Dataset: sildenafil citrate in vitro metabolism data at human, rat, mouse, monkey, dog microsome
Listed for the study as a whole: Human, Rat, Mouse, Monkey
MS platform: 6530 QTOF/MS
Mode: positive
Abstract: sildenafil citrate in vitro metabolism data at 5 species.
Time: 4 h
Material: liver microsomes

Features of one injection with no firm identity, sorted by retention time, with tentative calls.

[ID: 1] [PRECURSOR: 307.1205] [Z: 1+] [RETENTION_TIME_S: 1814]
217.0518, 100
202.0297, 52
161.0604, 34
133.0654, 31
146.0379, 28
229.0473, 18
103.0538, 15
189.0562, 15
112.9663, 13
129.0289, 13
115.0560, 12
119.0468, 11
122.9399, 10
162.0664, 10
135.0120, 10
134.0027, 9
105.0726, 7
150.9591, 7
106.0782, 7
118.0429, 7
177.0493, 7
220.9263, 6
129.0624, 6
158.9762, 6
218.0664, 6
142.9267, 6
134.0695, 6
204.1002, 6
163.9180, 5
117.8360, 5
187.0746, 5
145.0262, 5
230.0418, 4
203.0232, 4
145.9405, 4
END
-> Candidate ion formulas, none certain: C17H15N4O2+ (score 0.14, explains 42%). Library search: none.

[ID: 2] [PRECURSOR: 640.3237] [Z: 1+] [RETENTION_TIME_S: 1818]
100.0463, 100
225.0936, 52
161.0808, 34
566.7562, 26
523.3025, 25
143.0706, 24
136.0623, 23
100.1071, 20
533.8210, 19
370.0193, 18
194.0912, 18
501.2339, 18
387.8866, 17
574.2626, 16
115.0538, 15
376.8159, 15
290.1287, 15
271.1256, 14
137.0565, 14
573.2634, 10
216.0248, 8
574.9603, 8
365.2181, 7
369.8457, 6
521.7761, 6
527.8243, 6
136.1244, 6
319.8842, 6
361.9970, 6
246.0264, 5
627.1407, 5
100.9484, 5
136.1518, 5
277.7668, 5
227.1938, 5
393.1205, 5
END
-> Small ions: 143.0706 C7H11O3+, 136.0623 C5H6N5+. Formula: undetermined. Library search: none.

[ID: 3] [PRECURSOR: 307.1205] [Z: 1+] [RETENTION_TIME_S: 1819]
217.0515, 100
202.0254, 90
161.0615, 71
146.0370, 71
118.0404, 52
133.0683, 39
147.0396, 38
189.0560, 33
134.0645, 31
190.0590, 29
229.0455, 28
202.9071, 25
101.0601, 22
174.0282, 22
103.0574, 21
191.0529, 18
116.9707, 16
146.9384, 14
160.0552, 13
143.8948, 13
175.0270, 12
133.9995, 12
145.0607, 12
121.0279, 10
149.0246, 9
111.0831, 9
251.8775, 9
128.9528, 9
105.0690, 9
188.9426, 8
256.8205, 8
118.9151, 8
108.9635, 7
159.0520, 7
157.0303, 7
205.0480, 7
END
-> Mass differences fit C6H10O4 to 161.0615. Small ions: 118.0404 C6H4N3+, 101.0601 C5H9O2+. Formula: undetermined. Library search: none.

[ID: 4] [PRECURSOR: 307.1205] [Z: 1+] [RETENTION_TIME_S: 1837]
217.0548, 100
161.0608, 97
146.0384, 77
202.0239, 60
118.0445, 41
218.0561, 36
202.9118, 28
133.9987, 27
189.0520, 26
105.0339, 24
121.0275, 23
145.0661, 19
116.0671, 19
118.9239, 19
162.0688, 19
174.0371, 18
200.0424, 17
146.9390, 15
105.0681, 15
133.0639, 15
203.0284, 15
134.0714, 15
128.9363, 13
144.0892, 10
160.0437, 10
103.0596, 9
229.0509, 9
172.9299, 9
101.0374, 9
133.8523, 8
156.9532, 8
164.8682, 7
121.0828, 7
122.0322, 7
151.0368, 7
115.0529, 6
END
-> Mass differences fit C6H10O4 to 161.0608, C6H10O5 to 145.0661. Small ions: 134.0714 C7H8N3+. Formula: undetermined. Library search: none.

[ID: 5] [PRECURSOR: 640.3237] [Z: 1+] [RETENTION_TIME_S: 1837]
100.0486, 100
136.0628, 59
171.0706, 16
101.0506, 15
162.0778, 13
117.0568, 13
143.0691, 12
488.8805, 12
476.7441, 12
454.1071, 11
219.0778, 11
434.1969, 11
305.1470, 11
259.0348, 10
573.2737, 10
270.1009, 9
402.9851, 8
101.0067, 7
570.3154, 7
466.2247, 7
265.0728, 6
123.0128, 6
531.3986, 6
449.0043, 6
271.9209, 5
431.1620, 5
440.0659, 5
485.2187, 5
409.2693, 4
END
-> Small ions: 162.0778 C7H8N5+, 136.0628 C5H6N5+. Formula: undetermined. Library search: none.

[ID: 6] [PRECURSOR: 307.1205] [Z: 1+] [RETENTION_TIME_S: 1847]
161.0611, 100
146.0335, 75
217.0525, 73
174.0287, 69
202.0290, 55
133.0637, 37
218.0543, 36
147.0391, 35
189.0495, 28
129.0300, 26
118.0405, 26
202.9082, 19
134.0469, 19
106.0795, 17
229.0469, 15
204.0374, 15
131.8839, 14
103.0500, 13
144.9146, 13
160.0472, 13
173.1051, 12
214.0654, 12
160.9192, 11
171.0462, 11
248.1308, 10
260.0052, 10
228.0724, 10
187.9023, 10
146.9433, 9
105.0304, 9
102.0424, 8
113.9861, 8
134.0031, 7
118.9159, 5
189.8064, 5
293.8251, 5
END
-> Mass differences fit C6H10O4 to 161.0611. Small ions: 134.0469 C5H4N5+, 118.0405 C6H4N3+. Formula: undetermined. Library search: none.

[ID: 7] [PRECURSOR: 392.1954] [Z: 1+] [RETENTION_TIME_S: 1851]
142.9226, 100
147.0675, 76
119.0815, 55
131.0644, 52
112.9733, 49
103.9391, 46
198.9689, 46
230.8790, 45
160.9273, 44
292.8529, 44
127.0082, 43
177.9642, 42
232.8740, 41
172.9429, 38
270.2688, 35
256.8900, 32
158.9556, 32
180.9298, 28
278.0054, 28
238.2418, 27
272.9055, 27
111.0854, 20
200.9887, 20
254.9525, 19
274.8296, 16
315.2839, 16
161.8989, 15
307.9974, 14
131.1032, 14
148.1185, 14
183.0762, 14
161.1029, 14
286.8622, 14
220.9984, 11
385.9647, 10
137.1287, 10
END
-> Small ions: 147.0675 C7H7N4+, 119.0815 C4H11N2O2+. Formula: undetermined. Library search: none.

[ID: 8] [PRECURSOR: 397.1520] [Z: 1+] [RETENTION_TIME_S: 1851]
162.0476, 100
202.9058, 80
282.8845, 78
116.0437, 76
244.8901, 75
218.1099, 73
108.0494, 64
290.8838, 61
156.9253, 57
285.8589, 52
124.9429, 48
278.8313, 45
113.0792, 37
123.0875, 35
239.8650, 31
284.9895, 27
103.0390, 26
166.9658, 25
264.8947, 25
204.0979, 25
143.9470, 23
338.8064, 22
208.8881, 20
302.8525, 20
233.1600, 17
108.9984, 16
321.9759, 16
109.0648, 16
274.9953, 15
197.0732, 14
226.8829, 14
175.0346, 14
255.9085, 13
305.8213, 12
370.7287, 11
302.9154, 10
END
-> Small ions: 109.0648 C7H9O+, 103.0390 C4H7O3+. Formula: undetermined. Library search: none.

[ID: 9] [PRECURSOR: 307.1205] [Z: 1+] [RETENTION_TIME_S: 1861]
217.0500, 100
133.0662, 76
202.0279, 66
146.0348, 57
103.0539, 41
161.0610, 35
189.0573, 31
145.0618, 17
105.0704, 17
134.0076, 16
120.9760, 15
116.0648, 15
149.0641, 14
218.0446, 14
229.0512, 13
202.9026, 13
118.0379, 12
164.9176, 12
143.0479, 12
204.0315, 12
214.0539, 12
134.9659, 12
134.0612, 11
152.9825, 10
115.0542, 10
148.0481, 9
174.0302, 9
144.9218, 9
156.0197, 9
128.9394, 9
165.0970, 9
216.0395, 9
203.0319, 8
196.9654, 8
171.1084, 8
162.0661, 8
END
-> Mass differences fit C6H10O4 to 161.0610. Small ions: 115.0542 C9H7+, 105.0704 C8H9+. Formula: undetermined. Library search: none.

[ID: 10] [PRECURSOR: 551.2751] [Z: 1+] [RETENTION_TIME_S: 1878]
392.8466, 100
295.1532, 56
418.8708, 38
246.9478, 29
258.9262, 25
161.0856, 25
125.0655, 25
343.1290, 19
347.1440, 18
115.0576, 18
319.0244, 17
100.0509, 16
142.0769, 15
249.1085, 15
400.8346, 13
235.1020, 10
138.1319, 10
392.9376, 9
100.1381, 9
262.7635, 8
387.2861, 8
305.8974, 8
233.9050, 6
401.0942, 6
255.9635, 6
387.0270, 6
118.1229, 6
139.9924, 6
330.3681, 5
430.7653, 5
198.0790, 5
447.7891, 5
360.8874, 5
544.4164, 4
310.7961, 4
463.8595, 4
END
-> Small ions: 118.1229 C6H16NO+, 100.0509 C3H6N3O+. Formula: undetermined. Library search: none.

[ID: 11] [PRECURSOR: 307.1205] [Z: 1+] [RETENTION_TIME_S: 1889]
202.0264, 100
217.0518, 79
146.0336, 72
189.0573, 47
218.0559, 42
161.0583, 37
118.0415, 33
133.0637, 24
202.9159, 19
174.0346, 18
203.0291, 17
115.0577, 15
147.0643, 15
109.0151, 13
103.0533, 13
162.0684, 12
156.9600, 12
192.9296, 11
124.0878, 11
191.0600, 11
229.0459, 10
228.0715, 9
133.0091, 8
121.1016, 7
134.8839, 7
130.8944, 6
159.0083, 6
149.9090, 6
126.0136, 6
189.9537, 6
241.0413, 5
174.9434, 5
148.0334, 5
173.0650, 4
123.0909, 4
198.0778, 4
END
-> Small ions: 124.0878 C6H10N3+, 121.1016 C9H13+. Formula: undetermined. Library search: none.

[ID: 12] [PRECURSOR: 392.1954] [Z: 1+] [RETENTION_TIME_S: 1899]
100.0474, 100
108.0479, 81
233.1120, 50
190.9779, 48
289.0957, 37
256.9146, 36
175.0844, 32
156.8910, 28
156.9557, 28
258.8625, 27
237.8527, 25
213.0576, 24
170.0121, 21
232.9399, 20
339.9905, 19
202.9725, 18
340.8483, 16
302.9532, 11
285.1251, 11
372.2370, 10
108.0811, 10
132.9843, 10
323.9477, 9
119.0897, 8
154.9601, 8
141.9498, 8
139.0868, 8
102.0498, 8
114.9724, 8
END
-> Small ions: 139.0868 C7H11N2O+, 108.0811 C7H10N+. Formula: undetermined. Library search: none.

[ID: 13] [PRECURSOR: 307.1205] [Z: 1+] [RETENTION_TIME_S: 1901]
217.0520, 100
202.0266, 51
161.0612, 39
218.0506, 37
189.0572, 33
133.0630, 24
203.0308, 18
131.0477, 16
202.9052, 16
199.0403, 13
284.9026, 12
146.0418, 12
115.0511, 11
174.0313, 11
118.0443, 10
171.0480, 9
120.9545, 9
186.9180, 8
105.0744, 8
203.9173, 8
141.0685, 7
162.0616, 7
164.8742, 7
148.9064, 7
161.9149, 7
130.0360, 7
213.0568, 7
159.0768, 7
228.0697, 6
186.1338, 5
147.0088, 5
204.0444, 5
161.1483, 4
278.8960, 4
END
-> Mass differences fit C6H10O4 to 161.0612. Small ions: 115.0511 C4H7N2O2+. Formula: undetermined. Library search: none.

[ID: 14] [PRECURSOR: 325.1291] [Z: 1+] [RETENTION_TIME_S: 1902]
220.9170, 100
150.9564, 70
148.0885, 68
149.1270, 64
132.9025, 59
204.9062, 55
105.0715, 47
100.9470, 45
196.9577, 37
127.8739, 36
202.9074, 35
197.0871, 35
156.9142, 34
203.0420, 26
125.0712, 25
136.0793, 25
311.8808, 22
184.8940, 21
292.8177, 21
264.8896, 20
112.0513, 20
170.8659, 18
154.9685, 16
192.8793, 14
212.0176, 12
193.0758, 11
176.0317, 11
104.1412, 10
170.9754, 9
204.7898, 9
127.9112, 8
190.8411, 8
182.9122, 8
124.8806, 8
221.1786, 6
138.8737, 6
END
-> Small ions: 125.0712 C6H9N2O+, 112.0513 C4H6N3O+. Formula: undetermined. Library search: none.

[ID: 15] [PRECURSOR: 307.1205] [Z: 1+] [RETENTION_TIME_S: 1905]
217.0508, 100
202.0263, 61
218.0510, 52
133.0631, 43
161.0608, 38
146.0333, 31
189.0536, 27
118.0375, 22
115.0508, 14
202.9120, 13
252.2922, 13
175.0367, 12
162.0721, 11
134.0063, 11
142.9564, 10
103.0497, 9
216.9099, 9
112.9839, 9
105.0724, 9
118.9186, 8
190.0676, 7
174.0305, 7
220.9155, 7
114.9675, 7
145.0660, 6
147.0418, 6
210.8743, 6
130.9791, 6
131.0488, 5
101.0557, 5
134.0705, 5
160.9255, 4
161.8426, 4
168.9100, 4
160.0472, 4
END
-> Mass differences fit C6H10O4 to 161.0608. Small ions: 115.0508 C4H7N2O2+. Formula: undetermined. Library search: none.

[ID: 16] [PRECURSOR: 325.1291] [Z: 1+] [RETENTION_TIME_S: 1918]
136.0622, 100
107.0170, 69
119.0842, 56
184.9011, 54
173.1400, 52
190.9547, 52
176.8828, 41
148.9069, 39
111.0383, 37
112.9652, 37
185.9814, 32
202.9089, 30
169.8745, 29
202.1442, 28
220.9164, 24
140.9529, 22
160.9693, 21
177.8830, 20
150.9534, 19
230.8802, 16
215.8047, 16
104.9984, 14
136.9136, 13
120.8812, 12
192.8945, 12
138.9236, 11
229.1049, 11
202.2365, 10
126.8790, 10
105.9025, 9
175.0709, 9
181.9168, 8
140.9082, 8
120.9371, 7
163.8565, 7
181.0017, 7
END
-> Small ions: 173.1400 C7H17N4O+, 136.0622 C5H6N5+. Formula: undetermined. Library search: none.
